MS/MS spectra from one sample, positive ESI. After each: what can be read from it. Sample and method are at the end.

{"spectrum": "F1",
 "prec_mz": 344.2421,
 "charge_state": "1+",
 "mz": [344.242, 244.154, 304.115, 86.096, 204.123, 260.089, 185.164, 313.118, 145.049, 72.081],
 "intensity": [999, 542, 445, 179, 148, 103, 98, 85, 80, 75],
 "ion": ["C18H34NO5+ precursor", "C12H22NO4+", "", "C5H12N+", "C9H18NO4+", "", "", "", "C6H9O4+", "C4H10N+"]}
-> Likely formula C18H33NO5 ([M+H]+, ion C18H34NO5+). This scan alone may not settle the call. Retention time: 192 s.
Structure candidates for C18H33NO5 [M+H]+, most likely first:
CCCOC(=O)CCC(=O)OC1CC(C)(C)N(CCO)C(C)(C)C1 (in silico): 0.06
CC(C)OC(=O)CCC(=O)OC1CC(C)(C)N(CCO)C(C)(C)C1 (in silico): 0.04
none of these: 0.90

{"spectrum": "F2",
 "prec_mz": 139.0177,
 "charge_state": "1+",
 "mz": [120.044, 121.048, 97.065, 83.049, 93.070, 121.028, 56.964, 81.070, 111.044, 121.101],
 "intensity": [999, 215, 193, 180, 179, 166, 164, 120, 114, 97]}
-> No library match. No formula scored well. Retention time: 192 s.

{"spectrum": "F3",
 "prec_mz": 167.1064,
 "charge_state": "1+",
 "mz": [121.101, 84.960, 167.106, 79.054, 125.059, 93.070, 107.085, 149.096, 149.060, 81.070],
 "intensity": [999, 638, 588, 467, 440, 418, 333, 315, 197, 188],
 "ion": ["", "", "C10H15O2+ precursor", "C6H7+ (loss of C4H8O2)", "C7H9O2+ (loss of C3H6)", "C7H9+ (loss of C3H6O2)", "C8H11+ (loss of C2H4O2)", "C10H13O+ (loss of H2O)", "", "C6H9+ (loss of C4H6O2)"]}
-> Likely formula C10H14O2 ([M+H]+, ion C10H15O2+). Retention time: 195 s.
Structure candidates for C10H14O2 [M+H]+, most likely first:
Perillic acid, C=C(C)C1CC=C(C(=O)O)CC1: 0.20
myrtenic acid, CC1(C)C2CC=C(C(=O)O)C1C2: 0.06
none of these: 0.74

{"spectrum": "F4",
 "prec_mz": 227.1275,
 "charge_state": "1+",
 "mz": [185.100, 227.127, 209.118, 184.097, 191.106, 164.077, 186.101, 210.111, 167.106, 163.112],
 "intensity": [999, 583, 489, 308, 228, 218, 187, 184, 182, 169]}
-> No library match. No formula scored well. Neutral losses: H2O to 209.118, 2 H2O to 191.106, C2H4O2 to 167.106, CH2O2 + H2O to 163.112. By mass alone: 163.112 C11H15O+. Retention time: 198 s.

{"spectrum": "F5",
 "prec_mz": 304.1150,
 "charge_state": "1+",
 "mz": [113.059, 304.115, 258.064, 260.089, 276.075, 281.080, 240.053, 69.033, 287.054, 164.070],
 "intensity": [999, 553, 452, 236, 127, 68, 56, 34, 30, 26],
 "ion": ["C6H9O2+", "C14H19NNaO5+ precursor", "", "C12H15NNaO4+ (loss of C2H4O)", "", "", "", "", "", ""]}
-> Ion formula probably C14H19NNaO5+. This scan alone may not settle the call. Retention time: 200 s.

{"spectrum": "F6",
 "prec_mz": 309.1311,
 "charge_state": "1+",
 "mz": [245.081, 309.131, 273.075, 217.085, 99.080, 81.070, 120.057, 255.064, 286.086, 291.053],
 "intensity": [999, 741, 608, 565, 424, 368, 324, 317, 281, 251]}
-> Ion formula probably C14H22NaO6+. This ion alone may not settle the call. Retention time: 208 s.

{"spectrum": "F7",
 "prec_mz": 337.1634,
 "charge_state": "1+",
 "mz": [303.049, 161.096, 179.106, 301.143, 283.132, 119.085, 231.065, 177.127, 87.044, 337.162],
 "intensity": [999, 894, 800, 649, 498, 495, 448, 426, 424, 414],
 "ion": ["", "C11H13O+", "C11H15O2+", "C18H21O4+ (loss of 2 H2O)", "C18H19O3+ (loss of 3 H2O)", "C9H11+", "", "C12H17O+", "C4H7O2+", "C18H25O6+ precursor"]}
-> Likely formula C18H24O6 ([M+H]+, ion C18H25O6+). Retention time: 215 s.

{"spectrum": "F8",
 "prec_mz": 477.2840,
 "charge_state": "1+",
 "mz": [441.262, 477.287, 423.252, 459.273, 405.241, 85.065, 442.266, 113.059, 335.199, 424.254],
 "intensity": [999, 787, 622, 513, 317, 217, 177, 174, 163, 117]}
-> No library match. No formula scored well. Neutral losses: H2O to 459.273, 2 H2O to 441.262, 3 H2O to 423.252. By mass alone: 113.059 C6H9O2+, 85.065 C5H9O+. Retention time: 216 s.

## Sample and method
Organism: Alternaria
Mass spectrometer: Q Exactive
Preparation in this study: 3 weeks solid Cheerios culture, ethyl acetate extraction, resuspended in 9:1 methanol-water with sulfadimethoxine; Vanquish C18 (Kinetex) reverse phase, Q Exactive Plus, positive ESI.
Extract: ethyl acetate
Method: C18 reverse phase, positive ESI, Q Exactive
Material: fungal culture extract
Time: 3 weeks
Study: Chemical and Genetic Fungal Diversity
Keywords: LCMS, ALTERNARIA
